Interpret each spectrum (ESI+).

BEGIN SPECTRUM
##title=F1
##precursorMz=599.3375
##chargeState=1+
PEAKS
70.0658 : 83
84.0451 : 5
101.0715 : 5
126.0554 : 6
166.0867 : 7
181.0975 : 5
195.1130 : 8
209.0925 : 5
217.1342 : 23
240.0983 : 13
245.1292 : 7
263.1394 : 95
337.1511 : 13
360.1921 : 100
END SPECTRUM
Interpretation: Low-mass fragments fit 126.0554 C6H8NO2+, 101.0715 C4H9N2O+, 70.0658 C4H8N+. Often a marker: 70.0658 (proline immonium); isomers are possible. No formula scored well. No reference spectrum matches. Elutes at 499 s.

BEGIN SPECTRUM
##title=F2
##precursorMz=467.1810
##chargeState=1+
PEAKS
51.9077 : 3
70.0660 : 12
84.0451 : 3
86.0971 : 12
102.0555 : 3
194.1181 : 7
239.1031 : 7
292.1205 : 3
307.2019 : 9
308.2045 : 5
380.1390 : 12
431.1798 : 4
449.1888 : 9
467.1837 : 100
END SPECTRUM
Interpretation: Low-mass fragments fit 102.0555 C4H8NO2+, 86.0971 C5H12N+, 84.0451 C4H6NO+, 70.0660 C4H8N+. Often a marker: 86.0971 (leucine or isoleucine immonium), 84.0451 (glutamate or glutamine fragment), 70.0660 (proline immonium); isomers are possible. No formula scored well. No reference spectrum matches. Elutes at 499 s.

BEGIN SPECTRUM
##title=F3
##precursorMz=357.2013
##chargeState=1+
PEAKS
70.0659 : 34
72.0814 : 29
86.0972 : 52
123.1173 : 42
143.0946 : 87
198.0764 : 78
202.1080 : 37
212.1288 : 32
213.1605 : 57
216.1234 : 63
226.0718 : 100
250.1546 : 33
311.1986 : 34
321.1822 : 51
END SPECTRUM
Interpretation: Best ion formula, uncertain: C17H29N2O6+. Elutes at 499 s.
Assigned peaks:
m/z 70.0659 C4H8N+
m/z 72.0814 C4H10N+
m/z 86.0972 C5H12N+
m/z 123.1173 C9H15+
m/z 198.0764 C9H12NO4+
m/z 202.1080 C9H16NO4+
m/z 212.1288 C11H18NO3+
m/z 213.1605 C11H21N2O2+
m/z 216.1234 C10H18NO4+
m/z 226.0718 C10H12NO5+
m/z 311.1986 C16H27N2O4+ (CH2O2 lost)
m/z 321.1822 C17H25N2O4+ (2 H2O lost)

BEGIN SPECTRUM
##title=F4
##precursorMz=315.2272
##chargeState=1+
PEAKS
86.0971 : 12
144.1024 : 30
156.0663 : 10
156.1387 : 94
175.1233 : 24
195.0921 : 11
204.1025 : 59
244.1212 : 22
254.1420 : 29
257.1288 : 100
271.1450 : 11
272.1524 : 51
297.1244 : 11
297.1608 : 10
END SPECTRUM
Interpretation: Low-mass fragments fit 156.1387 C9H18NO+, 156.0663 C7H10NO3+, 144.1024 C7H14NO2+, 86.0971 C5H12N+. No formula scored well. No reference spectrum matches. Elutes at 499 s.

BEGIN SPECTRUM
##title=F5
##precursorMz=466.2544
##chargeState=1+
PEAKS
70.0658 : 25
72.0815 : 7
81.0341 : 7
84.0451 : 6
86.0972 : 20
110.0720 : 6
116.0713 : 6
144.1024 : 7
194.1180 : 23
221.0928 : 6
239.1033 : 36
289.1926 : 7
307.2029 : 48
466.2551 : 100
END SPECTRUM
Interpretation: Tentative formulas, best first: C23H36N3O7+ 0.83. Top candidate: [M+H]+ of C23H35N3O7. Under C23H36N3O7+: assigned ions: 307.2029 C17H27N2O3+, 289.1926 C17H25N2O2+, 239.1033 C11H15N2O4+, 221.0928 C11H13N2O3+, 194.1180 C11H16NO2+, 144.1024 C7H14NO2+, 116.0713 C5H10NO2+, 110.0720 C5H8N3+, 86.0972 C5H12N+, 84.0451 C4H6NO+, 81.0341 C5H5O+, 72.0815 C4H10N+, 70.0658 C4H8N+. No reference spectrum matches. Elutes at 499 s.

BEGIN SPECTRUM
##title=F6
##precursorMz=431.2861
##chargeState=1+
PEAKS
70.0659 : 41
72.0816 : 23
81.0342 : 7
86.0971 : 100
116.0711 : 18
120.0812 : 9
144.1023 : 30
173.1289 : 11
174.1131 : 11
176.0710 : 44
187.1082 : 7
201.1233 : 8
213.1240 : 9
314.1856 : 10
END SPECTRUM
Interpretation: Best ion formula, uncertain: C20H39N4O6+. This ion alone may not settle the call. Elutes at 499 s.
Assigned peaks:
m/z 70.0659 C4H8N+
m/z 72.0816 C4H10N+
m/z 81.0342 C5H5O+
m/z 86.0971 C5H12N+
m/z 116.0711 C5H10NO2+
m/z 120.0812 C8H10N+
m/z 144.1023 C7H14NO2+
m/z 173.1289 C8H17N2O2+
m/z 174.1131 C8H16NO3+
m/z 176.0710 C10H10NO2+
m/z 187.1082 C8H15N2O3+
m/z 201.1233 C9H17N2O3+
m/z 213.1240 C10H17N2O3+

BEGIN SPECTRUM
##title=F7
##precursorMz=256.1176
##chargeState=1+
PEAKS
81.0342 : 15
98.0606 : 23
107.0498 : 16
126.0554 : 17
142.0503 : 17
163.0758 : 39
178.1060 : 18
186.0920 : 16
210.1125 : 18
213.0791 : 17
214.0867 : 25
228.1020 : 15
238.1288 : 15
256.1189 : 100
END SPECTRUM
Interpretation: Best ion formula, uncertain: C12H18NO5+. Elutes at 499 s.
Assigned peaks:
m/z 81.0342 C5H5O+
m/z 98.0606 C5H8NO+
m/z 107.0498 C7H7O+
m/z 126.0554 C6H8NO2+
m/z 142.0503 C6H8NO3+
m/z 163.0758 C10H11O2+ (C2H7NO3 lost)
m/z 210.1125 C11H16NO3+ (CH2O2 lost)
m/z 256.1189 precursor

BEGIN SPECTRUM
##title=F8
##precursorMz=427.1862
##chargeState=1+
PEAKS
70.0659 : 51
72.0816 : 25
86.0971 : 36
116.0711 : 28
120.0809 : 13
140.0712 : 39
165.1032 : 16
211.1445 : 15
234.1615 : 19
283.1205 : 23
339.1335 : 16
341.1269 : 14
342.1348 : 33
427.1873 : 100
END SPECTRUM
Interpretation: Best ion formula, uncertain: C23H27N2O6+. This ion alone may not settle the call. Elutes at 500 s.
Assigned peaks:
m/z 70.0659 C4H8N+
m/z 72.0816 C4H10N+
m/z 86.0971 C5H12N+
m/z 116.0711 C5H10NO2+
m/z 120.0809 C8H10N+
m/z 140.0712 C7H10NO2+
m/z 165.1032 C9H13N2O+
m/z 211.1445 C11H19N2O2+
m/z 234.1615 C15H22O2+•
m/z 283.1205 C17H17NO3+•
m/z 341.1269 C19H19NO5+•
m/z 342.1348 C19H20NO5+ (C4H7NO lost)
m/z 427.1873 precursor

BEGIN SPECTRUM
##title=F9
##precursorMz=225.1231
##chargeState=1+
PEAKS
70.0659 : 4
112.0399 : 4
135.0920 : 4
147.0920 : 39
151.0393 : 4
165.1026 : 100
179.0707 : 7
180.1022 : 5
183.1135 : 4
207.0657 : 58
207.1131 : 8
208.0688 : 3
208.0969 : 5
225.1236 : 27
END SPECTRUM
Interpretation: C11H17N2O3+; most likely C11H16N2O3 as [M+H]+. No structure assigned. Elutes at 500 s.
Assigned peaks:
m/z 112.0399 C5H6NO2+
m/z 135.0920 C8H11N2+ (C3H6O3 lost)
m/z 147.0920 C9H11N2+ (C2H6O3 lost)
m/z 165.1026 C9H13N2O+ (C2H4O2 lost)
m/z 179.0707 C10H11O3+ (CH6N2 lost)
m/z 180.1022 C10H14NO2+ (CH3NO lost)
m/z 183.1135 C9H15N2O2+ (C2H2O lost)
m/z 207.1131 C11H15N2O2+ (H2O lost)
m/z 208.0969 C11H14NO3+ (NH3 lost)
m/z 225.1236 precursor

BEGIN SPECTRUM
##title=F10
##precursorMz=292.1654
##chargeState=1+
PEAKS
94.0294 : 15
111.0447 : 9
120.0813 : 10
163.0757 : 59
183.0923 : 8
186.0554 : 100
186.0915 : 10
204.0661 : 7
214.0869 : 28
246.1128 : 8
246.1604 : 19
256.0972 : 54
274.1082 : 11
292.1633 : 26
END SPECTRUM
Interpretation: Best ion formula, uncertain: C15H22N3O3+. Elutes at 500 s.

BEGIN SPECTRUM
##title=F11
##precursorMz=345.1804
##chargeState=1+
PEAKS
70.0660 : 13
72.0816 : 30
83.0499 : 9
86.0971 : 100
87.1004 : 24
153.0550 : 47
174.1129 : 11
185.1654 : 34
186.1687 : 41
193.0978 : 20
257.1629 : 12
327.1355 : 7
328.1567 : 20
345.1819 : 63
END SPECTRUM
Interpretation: C19H25N2O4+; most likely C19H24N2O4 as [M+H]+. No structure assigned. Elutes at 500 s.
Assigned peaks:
m/z 70.0660 C4H8N+
m/z 72.0816 C4H10N+
m/z 83.0499 C5H7O+
m/z 86.0971 C5H12N+
m/z 153.0550 C8H9O3+
m/z 174.1129 C8H16NO3+
m/z 193.0978 C10H13N2O2+
m/z 328.1567 C19H22NO4+ (NH3 lost)
m/z 345.1819 precursor

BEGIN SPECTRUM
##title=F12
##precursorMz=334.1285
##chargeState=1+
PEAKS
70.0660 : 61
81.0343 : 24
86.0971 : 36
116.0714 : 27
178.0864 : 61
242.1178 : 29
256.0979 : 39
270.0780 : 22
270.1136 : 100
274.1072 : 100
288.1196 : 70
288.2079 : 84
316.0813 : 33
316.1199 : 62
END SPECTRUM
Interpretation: Losses from the precursor: H2O to 316.1199, CH2O2 + H2O to 270.1136. Low-mass fragments fit 116.0714 C5H10NO2+, 86.0971 C5H12N+, 81.0343 C5H5O+, 70.0660 C4H8N+. Often a marker: 86.0971 (leucine or isoleucine immonium), 70.0660 (proline immonium); isomers are possible. No formula scored well. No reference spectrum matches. Elutes at 500 s.

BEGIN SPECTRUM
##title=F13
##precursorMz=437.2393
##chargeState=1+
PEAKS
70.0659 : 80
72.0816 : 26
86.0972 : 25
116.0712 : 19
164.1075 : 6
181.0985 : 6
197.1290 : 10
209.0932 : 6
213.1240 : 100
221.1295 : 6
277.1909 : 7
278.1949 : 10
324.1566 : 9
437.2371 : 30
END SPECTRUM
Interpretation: C21H33N4O6+; most likely C21H32N4O6 as [M+H]+. No structure assigned. Elutes at 500 s.
Assigned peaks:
m/z 70.0659 C4H8N+
m/z 72.0816 C4H10N+
m/z 86.0972 C5H12N+
m/z 116.0712 C5H10NO2+
m/z 164.1075 C10H14NO+
m/z 181.0985 C9H13N2O2+
m/z 197.1290 C10H17N2O2+
m/z 209.0932 C10H13N2O3+
m/z 213.1240 C10H17N2O3+
m/z 221.1295 C12H17N2O2+
m/z 324.1566 C15H22N3O5+
m/z 437.2371 precursor

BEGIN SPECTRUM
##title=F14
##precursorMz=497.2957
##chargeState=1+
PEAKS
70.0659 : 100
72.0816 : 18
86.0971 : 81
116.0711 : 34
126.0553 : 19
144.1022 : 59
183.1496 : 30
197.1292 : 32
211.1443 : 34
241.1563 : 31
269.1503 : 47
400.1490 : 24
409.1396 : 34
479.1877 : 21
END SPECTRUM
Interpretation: Best ion formula, uncertain: C24H41N4O7+. Elutes at 500 s.
Assigned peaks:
m/z 70.0659 C4H8N+
m/z 72.0816 C4H10N+
m/z 86.0971 C5H12N+
m/z 116.0711 C5H10NO2+
m/z 126.0553 C6H8NO2+
m/z 144.1022 C7H14NO2+
m/z 183.1496 C10H19N2O+
m/z 197.1292 C10H17N2O2+
m/z 211.1443 C11H19N2O2+
m/z 241.1563 C12H21N2O3+
m/z 269.1503 C13H21N2O4+

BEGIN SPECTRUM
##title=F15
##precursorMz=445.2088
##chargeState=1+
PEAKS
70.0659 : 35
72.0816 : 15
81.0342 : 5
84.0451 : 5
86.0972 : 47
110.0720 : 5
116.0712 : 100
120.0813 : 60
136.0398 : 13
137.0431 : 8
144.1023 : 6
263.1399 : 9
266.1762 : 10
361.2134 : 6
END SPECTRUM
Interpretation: C22H29N4O6+; most likely C22H28N4O6 as [M+H]+. No structure assigned. Elutes at 501 s.
Assigned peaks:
m/z 70.0659 C4H8N+
m/z 72.0816 C4H10N+
m/z 81.0342 C5H5O+
m/z 84.0451 C4H6NO+
m/z 86.0972 C5H12N+
m/z 110.0720 C5H8N3+
m/z 116.0712 C5H10NO2+
m/z 120.0813 C8H10N+
m/z 136.0398 C7H6NO2+
m/z 144.1023 C7H14NO2+
m/z 263.1399 C14H19N2O3+
m/z 266.1762 C15H24NO3+
m/z 361.2134 C20H29N2O4+ (C2N2O2 lost)

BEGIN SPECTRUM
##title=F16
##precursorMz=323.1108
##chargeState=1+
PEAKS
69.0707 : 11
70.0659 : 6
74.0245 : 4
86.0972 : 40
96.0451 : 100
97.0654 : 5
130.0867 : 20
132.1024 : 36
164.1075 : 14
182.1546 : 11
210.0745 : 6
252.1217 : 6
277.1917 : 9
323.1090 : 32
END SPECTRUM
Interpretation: Low-mass fragments fit 164.1075 C10H14NO+, 132.1024 C6H14NO2+, 130.0867 C6H12NO2+, 97.0654 C6H9O+, 96.0451 C5H6NO+, 86.0972 C5H12N+, 70.0659 C4H8N+, 69.0707 C5H9+. Often a marker: 86.0972 (leucine or isoleucine immonium); isomers are possible. No formula scored well. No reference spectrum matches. Elutes at 501 s.

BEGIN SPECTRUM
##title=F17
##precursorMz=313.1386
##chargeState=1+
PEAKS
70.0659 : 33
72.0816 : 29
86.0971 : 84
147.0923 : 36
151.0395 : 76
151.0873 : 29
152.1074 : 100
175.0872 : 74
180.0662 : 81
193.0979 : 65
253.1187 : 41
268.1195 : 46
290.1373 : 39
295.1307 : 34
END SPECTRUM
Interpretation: Best ion formula, uncertain: C14H21N2O6+. Elutes at 501 s.
Assigned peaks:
m/z 70.0659 C4H8N+
m/z 72.0816 C4H10N+
m/z 86.0971 C5H12N+
m/z 147.0923 C9H11N2+
m/z 151.0395 C8H7O3+
m/z 151.0873 C8H11N2O+
m/z 152.1074 C9H14NO+
m/z 175.0872 C10H11N2O+
m/z 180.0662 C9H10NO3+
m/z 193.0979 C10H13N2O2+
m/z 253.1187 C12H17N2O4+ (C2H4O2 lost)
m/z 268.1195 C13H18NO5+ (CH3NO lost)
m/z 295.1307 C14H19N2O5+ (H2O lost)

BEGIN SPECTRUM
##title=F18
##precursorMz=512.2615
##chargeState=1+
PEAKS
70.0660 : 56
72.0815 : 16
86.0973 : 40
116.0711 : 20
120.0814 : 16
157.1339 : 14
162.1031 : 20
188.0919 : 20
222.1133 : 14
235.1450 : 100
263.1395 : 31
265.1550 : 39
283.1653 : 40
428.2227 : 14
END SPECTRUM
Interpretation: Low-mass fragments fit 162.1031 C9H12N3+, 157.1339 C8H17N2O+, 120.0814 C8H10N+, 116.0711 C5H10NO2+, 86.0973 C5H12N+, 72.0815 C4H10N+, 70.0660 C4H8N+. Often a marker: 120.0814 (phenylalanine immonium), 86.0973 (leucine or isoleucine immonium), 70.0660 (proline immonium); isomers are possible. No formula scored well. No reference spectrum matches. Elutes at 501 s.

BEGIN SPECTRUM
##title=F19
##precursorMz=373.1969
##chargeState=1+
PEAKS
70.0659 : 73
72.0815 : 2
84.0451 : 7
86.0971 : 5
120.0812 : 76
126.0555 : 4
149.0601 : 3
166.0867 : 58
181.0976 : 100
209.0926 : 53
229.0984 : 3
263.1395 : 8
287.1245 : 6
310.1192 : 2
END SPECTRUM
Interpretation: Best ion formula, uncertain: C17H29N2O7+. Elutes at 501 s.
Assigned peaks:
m/z 70.0659 C4H8N+
m/z 84.0451 C4H6NO+
m/z 86.0971 C5H12N+
m/z 120.0812 C8H10N+
m/z 166.0867 C9H12NO2+
m/z 181.0976 C9H13N2O2+
m/z 209.0926 C10H13N2O3+
m/z 263.1395 C14H19N2O3+
m/z 287.1245 C12H19N2O6+ (C5H10O lost)

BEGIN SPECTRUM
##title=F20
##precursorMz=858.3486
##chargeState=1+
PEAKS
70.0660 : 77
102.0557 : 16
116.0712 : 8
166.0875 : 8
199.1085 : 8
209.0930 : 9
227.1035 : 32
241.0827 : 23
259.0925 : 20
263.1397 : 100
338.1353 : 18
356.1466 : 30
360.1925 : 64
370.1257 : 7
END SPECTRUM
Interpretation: Low-mass fragments fit 166.0875 C9H12NO2+, 116.0712 C5H10NO2+, 102.0557 C4H8NO2+, 70.0660 C4H8N+. Often a marker: 70.0660 (proline immonium); isomers are possible. No formula scored well. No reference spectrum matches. Elutes at 501 s.

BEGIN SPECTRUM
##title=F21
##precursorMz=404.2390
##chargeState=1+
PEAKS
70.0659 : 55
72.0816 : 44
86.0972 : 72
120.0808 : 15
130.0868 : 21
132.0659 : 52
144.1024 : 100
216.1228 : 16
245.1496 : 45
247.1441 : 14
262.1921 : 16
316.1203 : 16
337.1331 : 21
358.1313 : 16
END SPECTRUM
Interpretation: C18H34N3O7+; most likely C18H33N3O7 as [M+H]+. No structure assigned. Elutes at 501 s.
Assigned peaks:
m/z 70.0659 C4H8N+
m/z 72.0816 C4H10N+
m/z 86.0972 C5H12N+
m/z 120.0808 C8H10N+
m/z 130.0868 C6H12NO2+
m/z 132.0659 C5H10NO3+
m/z 144.1024 C7H14NO2+
m/z 262.1921 C15H24N3O+

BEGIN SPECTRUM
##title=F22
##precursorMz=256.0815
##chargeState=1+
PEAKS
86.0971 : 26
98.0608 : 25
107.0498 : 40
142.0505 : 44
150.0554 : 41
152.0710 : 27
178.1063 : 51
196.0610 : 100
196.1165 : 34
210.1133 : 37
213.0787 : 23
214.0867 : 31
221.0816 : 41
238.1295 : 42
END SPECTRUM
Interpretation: C11H14NO6+; most likely C11H13NO6 as [M+H]+. No structure assigned. Elutes at 501 s.
Assigned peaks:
m/z 98.0608 C5H8NO+
m/z 107.0498 C7H7O+
m/z 142.0505 C6H8NO3+
m/z 150.0554 C8H8NO2+
m/z 152.0710 C8H10NO2+
m/z 196.0610 C9H10NO4+ (C2H4O2 lost)

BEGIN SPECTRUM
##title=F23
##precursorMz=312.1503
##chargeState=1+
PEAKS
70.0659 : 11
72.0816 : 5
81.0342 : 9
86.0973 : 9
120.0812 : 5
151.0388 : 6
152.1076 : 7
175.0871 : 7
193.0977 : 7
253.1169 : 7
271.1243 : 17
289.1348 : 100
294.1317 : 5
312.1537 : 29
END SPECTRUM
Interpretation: Low-mass fragments fit 120.0812 C8H10N+, 86.0973 C5H12N+, 81.0342 C5H5O+, 72.0816 C4H10N+, 70.0659 C4H8N+. No formula scored well. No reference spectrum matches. Elutes at 502 s.

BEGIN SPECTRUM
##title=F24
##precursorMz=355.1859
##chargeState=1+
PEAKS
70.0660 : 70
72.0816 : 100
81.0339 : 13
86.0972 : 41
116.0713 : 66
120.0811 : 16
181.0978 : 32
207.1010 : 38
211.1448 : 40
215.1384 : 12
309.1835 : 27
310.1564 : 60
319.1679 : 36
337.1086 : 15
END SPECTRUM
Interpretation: C17H27N2O6+; most likely C17H26N2O6 as [M+H]+. No structure assigned. Elutes at 502 s.
Assigned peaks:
m/z 70.0660 C4H8N+
m/z 72.0816 C4H10N+
m/z 81.0339 C5H5O+
m/z 86.0972 C5H12N+
m/z 116.0713 C5H10NO2+
m/z 120.0811 C8H10N+
m/z 181.0978 C9H13N2O2+
m/z 211.1448 C11H19N2O2+
m/z 319.1679 C17H23N2O4+ (2 H2O lost)

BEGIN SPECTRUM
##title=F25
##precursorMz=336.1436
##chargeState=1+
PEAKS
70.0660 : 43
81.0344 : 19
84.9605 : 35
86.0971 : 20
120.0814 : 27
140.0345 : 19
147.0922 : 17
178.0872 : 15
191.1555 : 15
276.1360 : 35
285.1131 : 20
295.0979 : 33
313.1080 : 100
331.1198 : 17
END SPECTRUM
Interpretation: Likely metal adduct ion. Elutes at 502 s.

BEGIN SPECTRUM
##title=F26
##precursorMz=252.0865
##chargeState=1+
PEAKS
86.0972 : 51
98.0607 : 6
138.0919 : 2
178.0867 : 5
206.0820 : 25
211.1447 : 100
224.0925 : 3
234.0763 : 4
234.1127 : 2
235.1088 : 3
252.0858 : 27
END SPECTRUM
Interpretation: Best ion formula, uncertain: C12H14NO5+. This ion alone may not settle the call. Elutes at 502 s.

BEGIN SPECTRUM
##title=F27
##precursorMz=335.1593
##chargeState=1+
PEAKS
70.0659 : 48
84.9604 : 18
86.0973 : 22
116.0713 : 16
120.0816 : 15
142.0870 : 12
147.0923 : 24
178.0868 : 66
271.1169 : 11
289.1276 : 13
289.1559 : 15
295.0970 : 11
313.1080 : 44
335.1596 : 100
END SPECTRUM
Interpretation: Best ion formula, uncertain: C17H23N2O5+. Elutes at 502 s.
Assigned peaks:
m/z 70.0659 C4H8N+
m/z 86.0973 C5H12N+
m/z 116.0713 C5H10NO2+
m/z 120.0816 C8H10N+
m/z 142.0870 C7H12NO2+
m/z 147.0923 C9H11N2+
m/z 178.0868 C10H12NO2+
m/z 289.1559 C16H21N2O3+ (CH2O2 lost)
m/z 335.1596 precursor

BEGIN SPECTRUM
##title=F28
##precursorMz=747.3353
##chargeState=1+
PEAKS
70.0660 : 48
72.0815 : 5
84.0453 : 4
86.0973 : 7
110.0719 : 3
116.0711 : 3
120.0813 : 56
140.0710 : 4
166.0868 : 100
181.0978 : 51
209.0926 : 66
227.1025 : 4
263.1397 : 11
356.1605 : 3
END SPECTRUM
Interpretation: Best ion formula, uncertain: C38H47N6O10+. Elutes at 502 s.
Assigned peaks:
m/z 70.0660 C4H8N+
m/z 72.0815 C4H10N+
m/z 84.0453 C4H6NO+
m/z 86.0973 C5H12N+
m/z 120.0813 C8H10N+
m/z 166.0868 C9H12NO2+
m/z 181.0978 C9H13N2O2+
m/z 209.0926 C10H13N2O3+
m/z 263.1397 C14H19N2O3+
Chance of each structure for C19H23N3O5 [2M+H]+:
O=C1CCC(C(=O)NC(Cc2ccccc2)C(=O)N2CCCC2C(=O)O)N1: 0.07
O=C1CCC(C(=O)N2CCCC2C(=O)NC(Cc2ccccc2)C(=O)O)N1 (in silico): 0.03
not listed: 0.90

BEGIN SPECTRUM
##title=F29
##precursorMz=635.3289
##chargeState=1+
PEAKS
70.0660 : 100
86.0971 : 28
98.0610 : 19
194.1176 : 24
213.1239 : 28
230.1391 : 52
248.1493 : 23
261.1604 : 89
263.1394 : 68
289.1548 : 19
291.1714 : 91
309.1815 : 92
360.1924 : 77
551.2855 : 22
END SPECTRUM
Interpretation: Low-mass fragments fit 98.0610 C5H8NO+, 86.0971 C5H12N+, 70.0660 C4H8N+. Often a marker: 86.0971 (leucine or isoleucine immonium), 70.0660 (proline immonium); isomers are possible. No formula scored well. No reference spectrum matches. Elutes at 502 s.

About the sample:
Source given for the study: cereal vinegar sediment (food)
MS platform: Q Exactive HF-X
Sample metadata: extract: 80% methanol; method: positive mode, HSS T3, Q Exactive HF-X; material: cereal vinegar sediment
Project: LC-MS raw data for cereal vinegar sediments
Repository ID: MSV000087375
